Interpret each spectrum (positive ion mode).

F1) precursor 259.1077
70.029	10	C3H4NO+ (loss of C11H11NO2)
111.056	7	C5H7N2O+ (loss of C9H8O2)
130.065	92	C9H8N+ (loss of C5H7NO3)
157.061	9	C6H9N2O3+ (loss of C8H6)
158.060	10	C10H8NO+ (loss of C4H7NO2)
169.076	27	C11H9N2+ (loss of C3H6O3)
172.075	7	C11H10NO+ (loss of C3H5NO2)
200.070	24	C12H10NO2+ (loss of C2H5NO)
241.144	38
259.107	100	precursor
Call: Ion C14H15N2O3+, likely [M+H]+ of C14H14N2O3; structure open. Retention time: 432 s.

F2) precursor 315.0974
132.044	23	C8H6NO+ (loss of C8H9NO4)
160.039	21	C9H6NO2+ (loss of C7H9NO3)
170.060	11	C11H8NO+ (loss of C5H7NO4)
213.066	24	C12H9N2O2+ (loss of C4H6O3)
213.159	12
226.050	14	C13H8NO3+ (loss of C3H7NO2)
243.076	97	C13H11N2O3+ (loss of C3H4O2)
273.087	100	C14H13N2O4+ (loss of C2H2O)
285.086	11	C15H13N2O4+ (loss of CH2O)
315.097	28	precursor
Call: Ion C16H15N2O5+, likely [M+H]+ of C16H14N2O5; structure open. Retention time: 464 s.

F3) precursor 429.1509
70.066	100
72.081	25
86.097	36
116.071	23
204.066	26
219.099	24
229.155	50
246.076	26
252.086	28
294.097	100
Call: By mass alone: 116.071 C5H10NO2+, 86.097 C5H12N+. Possible markers: 86.097 (leucine or isoleucine immonium). No confident formula. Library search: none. Retention time: 466 s.

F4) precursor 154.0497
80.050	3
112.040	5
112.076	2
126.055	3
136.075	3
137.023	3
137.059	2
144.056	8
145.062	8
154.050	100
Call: The ion is C7H8NO3+. Retention time: 465 s.

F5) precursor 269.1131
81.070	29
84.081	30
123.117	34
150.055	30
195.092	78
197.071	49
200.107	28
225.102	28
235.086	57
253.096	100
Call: By mass alone: 123.117 C9H15+, 84.081 C5H10N+. Possible markers: 84.081 (lysine or pipecolate immonium). No confident formula. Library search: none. Retention time: 467 s.

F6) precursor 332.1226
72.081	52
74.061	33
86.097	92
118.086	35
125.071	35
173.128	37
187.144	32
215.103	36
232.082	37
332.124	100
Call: By mass alone: 173.128 C8H17N2O2+, 125.071 C6H9N2O+, 118.086 C5H12NO2+, 86.097 C5H12N+. Possible markers: 86.097 (leucine or isoleucine immonium). No confident formula. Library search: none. Retention time: 466 s.

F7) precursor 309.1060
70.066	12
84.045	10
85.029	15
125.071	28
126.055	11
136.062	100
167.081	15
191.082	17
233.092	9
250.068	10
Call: By mass alone: 167.081 C8H11N2O2+, 136.062 C5H6N5+, 126.055 C6H8NO2+, 125.071 C6H9N2O+, 85.029 C4H5O2+, 84.045 C4H6NO+. Possible markers: 136.062 (protonated adenine). No confident formula. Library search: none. Retention time: 440 s.

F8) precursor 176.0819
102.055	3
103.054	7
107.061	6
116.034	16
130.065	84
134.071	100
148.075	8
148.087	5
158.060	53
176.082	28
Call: Ion C9H10N3O+, likely [M+H]+ of C9H9N3O; structure open. Retention time: 429 s.

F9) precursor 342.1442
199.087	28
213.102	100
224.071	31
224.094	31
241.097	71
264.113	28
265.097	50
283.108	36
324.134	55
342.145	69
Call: Losses from the precursor: H2O to 324.134, C5H7NO3 to 213.102. Ranked ion formulas (unconfirmed): C18H20N3O4+ (97% of fragment height). The first would be C18H19N3O4 as [M+H]+. If C18H20N3O4+: assigned ions: 324.134 C18H18N3O3+, 283.108 C16H15N2O3+, 265.097 C16H13N2O2+, 264.113 C16H14N3O+, 241.097 C14H13N2O2+, 224.071 C14H10NO2+, 213.102 C13H13N2O+, 199.087 C12H11N2O+. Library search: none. Retention time: 453 s.

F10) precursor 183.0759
95.061	4
109.076	13	C6H9N2+ (loss of C2H2O3)
121.076	4
123.055	100	C6H7N2O+ (loss of C2H4O2)
141.066	43	C6H9N2O2+ (loss of C2H2O)
147.055	9	C8H7N2O+ (loss of 2 H2O)
147.091	11
165.065	8	C8H9N2O2+ (loss of H2O)
165.102	24
183.079	19
Call: Ion C8H11N2O3+, likely [M+H]+ of C8H10N2O3; structure open. Retention time: 466 s.

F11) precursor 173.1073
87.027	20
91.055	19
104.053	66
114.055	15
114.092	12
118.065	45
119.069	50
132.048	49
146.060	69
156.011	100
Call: Ion formula probably C11H13N2+. May be an in-source fragment. Much of the strong signal is not assigned to this ion. Retention time: 475 s.

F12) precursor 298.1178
136.062	21
181.076	10	C12H9N2+ (loss of C4H7NO3)
182.084	7
223.086	28	C14H11N2O+ (loss of C2H5NO2)
225.102	97	C14H13N2O+ (loss of C2H3NO2)
253.097	67	C15H13N2O2+ (loss of CH3NO)
255.113	17	C15H15N2O2+ (loss of HNCO)
256.108	6	C14H14N3O2+ (loss of C2H2O)
281.092	20	C16H13N2O3+ (loss of NH3)
298.119	100	precursor
Call: Ion C16H16N3O3+, likely [M+H]+ of C16H15N3O3; structure open. Retention time: 470 s.

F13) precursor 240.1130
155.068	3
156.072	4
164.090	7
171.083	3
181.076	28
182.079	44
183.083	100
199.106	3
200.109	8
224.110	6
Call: The ion is C14H14N3O+. Another ion of the same compound would help confirm this. Much of the strong signal is not assigned to this ion. Retention time: 476 s.

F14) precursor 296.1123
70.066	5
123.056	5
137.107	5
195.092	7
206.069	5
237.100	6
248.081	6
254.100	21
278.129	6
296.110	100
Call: By mass alone: 137.107 C8H13N2+, 123.056 C6H7N2O+. No confident formula. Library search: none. Retention time: 480 s.

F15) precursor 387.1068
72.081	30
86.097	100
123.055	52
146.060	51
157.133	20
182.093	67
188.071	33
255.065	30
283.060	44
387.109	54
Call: Losses from the precursor: C5H8O4 to 255.065. By mass alone: 157.133 C8H17N2O+, 123.055 C6H7N2O+, 86.097 C5H12N+. Possible markers: 86.097 (leucine or isoleucine immonium). No confident formula. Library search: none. Retention time: 476 s.

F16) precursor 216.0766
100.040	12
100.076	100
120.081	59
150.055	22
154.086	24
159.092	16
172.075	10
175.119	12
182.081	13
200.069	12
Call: Ranked ion formulas (unconfirmed): C11H10N3O2+ (48% of fragment height). If C11H10N3O2+: fragments: 150.055 C8H8NO2+, 120.081 C8H10N+, 100.040 C4H6NO2+. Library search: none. Retention time: 444 s.

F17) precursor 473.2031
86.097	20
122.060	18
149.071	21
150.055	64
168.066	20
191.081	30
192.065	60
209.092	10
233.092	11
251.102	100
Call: By mass alone: 168.066 C8H10NO3+, 149.071 C8H9N2O+, 122.060 C7H8NO+, 86.097 C5H12N+. Possible markers: 86.097 (leucine or isoleucine immonium). Ranked ion formulas (unconfirmed): C23H29N4O7+ (92% of fragment height). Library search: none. Retention time: 478 s.

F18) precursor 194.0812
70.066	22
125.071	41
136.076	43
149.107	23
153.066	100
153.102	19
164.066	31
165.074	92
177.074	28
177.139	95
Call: The ion is C10H12NO3+. Another ion of the same compound would help confirm this. Much of the strong signal is not assigned to this ion. Retention time: 448 s.

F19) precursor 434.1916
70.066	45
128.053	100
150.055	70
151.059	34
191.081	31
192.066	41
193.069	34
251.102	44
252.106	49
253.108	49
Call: No confident formula. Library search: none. Retention time: 469 s.

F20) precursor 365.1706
120.081	100	C8H10N+
180.102	50	C10H14NO2+ (loss of C8H11NO4)
181.105	61
217.082	47	C8H13N2O5+ (loss of C10H12O)
247.086	54	C16H11N2O+ (loss of C2H14O5)
265.097	57	C16H13N2O2+ (loss of C2H12O4)
306.123	52
307.107	91
348.133	55
348.164	49
Call: Ion formula probably C18H25N2O6+. Retention time: 457 s.

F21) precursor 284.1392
70.066	100	C4H8N+
72.081	27	C4H10N+
84.081	13	C5H10N+
86.097	46	C5H12N+ (loss of C11H6N2O2)
110.072	17	C5H8N3+ (loss of C11H10O2)
116.071	45	C5H10NO2+ (loss of C11H8N2)
127.087	16	C6H11N2O+ (loss of C10H7NO)
130.086	36	C6H12NO2+ (loss of C10H6N2)
173.092	70
187.108	27
Call: Ion formula probably C16H18N3O2+. This scan alone may not settle the call. Retention time: 442 s.

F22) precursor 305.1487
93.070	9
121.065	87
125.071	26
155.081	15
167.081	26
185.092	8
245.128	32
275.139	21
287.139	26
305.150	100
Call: Losses from the precursor: H2O to 287.139, CH2O to 275.139, C2H4O2 to 245.128. Ranked ion formulas (unconfirmed): C16H21N2O4+ (90% of fragment height). The first would be C16H20N2O4 as [M+H]+. If C16H21N2O4+: peaks explained: 287.139 C16H19N2O3+, 275.139 C15H19N2O3+, 245.128 C14H17N2O2+, 185.092 C8H13N2O3+, 167.081 C8H11N2O2+, 155.081 C7H11N2O2+, 125.071 C6H9N2O+, 121.065 C8H9O+, 93.070 C7H9+. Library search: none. Retention time: 439 s.

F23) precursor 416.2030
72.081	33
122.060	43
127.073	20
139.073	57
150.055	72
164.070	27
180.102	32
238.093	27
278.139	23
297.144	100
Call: By mass alone: 122.060 C7H8NO+. No confident formula. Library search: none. Retention time: 434 s.

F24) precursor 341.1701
70.066	4
86.097	3
122.060	10	C7H8NO+
123.044	6	C7H7O2+
138.055	4
150.055	100	C8H8NO2+ (loss of C8H17NO4)
192.065	22	C10H10NO3+ (loss of C6H15NO3)
194.118	12	C11H16NO2+ (loss of C5H9NO4)
223.121	4
240.123	30	C12H18NO4+ (loss of C4H7NO2)
Call: Ion formula probably C16H25N2O6+. Retention time: 439 s.

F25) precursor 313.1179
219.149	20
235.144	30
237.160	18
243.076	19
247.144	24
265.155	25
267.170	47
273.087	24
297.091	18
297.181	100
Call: The ion is C17H17N2O4+. This scan alone may not settle the call. Much of the strong signal is not assigned to this ion. Retention time: 471 s.

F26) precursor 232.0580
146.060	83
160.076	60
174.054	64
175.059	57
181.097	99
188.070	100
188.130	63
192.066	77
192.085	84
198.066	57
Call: Ion formula probably C10H11NNaO4+. Another ion of the same compound would help confirm this. Retention time: 424 s.

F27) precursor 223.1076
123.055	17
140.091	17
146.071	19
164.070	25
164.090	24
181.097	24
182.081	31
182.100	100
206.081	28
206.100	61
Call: Ion formula probably C11H15N2O3+. Much of the strong signal is not assigned to this ion. Retention time: 473 s.

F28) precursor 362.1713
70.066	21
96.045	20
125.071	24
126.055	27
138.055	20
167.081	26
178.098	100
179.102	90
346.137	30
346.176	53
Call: By mass alone: 126.055 C6H8NO2+, 125.071 C6H9N2O+, 96.045 C5H6NO+. No confident formula. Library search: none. Retention time: 441 s.

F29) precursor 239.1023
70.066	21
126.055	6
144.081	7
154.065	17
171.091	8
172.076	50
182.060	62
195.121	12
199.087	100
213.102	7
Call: The ion is C11H15N2O4+. Another ion of the same compound would help confirm this. Much of the strong signal is not assigned to this ion. Retention time: 441 s.

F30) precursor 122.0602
79.055	36	C6H7+ (loss of HNCO)
80.050	4	C5H6N+ (loss of C2H2O)
94.066	29	C6H8N+ (loss of CO)
95.050	16	C6H7O+ (loss of HCN)
96.045	2	C5H6NO+ (loss of C2H2)
97.008	12
105.034	53	C7H5O+ (loss of NH3)
105.070	3
116.966	4
122.060	100	precursor
Call: [M+H]+ of C7H7NO; best candidate, uncertain: Benzamide, NC(=O)c1ccccc1. Retention time: 425 s.
Structure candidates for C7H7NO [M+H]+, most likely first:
Benzamide, NC(=O)c1ccccc1 0.64
4-azatricyclo[3.3.0.02,8]oct-6-en-3-one, O=C1NC2C=CC3C1C23 0.17
2-cyclopenta-2,4-dien-1-ylideneacetamide, NC(=O)C=C1C=CC=C1 0.04
2-azabicyclo[2.2.2]octa-5,7-dien-3-one, O=C1NC2C=CC1C=C2 0.03
none of these 0.12

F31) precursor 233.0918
86.097	12
145.076	21	C9H9N2+ (loss of C3H4O3)
146.060	11	C9H8NO+ (loss of C3H5NO2)
149.071	27	C8H9N2O+ (loss of C4H4O2)
173.071	24	C10H9N2O+ (loss of C2H4O2)
174.055	42	C10H8NO2+ (loss of C2H5NO)
191.081	69	C10H11N2O2+ (loss of C2H2O)
215.081	18	C12H11N2O2+ (loss of H2O)
215.117	19
233.092	100	precursor
Call: The ion is C12H13N2O3+. This scan alone may not settle the call. Retention time: 436 s.

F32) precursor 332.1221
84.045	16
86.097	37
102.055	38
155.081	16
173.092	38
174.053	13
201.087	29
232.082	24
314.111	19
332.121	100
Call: By mass alone: 173.092 C7H13N2O3+, 155.081 C7H11N2O2+, 102.055 C4H8NO2+, 86.097 C5H12N+, 84.045 C4H6NO+. Possible markers: 86.097 (leucine or isoleucine immonium), 84.045 (glutamate or glutamine fragment). No confident formula. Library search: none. Retention time: 437 s.

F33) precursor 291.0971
80.050	35	C5H6N+
107.061	25	C6H7N2+ (loss of C8H8O5)
108.045	76	C6H6NO+ (loss of C8H9NO4)
125.071	78	C6H9N2O+ (loss of C8H6O4)
126.055	100	C6H8NO2+ (loss of C8H7NO3)
167.081	60	C8H11N2O2+ (loss of C6H4O3)
168.066	37	C8H10NO3+ (loss of C6H5NO2)
173.071	14	C10H9N2O+ (loss of C4H6O4)
232.108	13
250.091	27
Call: Ion formula probably C14H15N2O5+. The call may need more than this one scan. Retention time: 477 s.
Structure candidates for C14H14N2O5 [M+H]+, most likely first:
Malonyltryptophan, O=C(O)CC(=O)NC(Cc1c[nH]c2ccccc12)C(=O)O 0.12
none of these 0.88

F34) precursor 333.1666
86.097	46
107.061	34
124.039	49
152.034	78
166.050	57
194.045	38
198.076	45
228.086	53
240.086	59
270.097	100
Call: By mass alone: 124.039 C6H6NO2+, 107.061 C6H7N2+, 86.097 C5H12N+. Possible markers: 86.097 (leucine or isoleucine immonium). No confident formula. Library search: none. Retention time: 432 s.

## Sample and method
Mass spectrometer: Q Exactive
Study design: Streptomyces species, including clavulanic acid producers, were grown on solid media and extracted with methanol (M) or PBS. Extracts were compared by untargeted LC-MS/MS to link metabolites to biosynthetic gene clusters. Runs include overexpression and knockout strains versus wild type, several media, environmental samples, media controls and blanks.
Extract: methanol
Run type: medium control
Medium: YMS
Data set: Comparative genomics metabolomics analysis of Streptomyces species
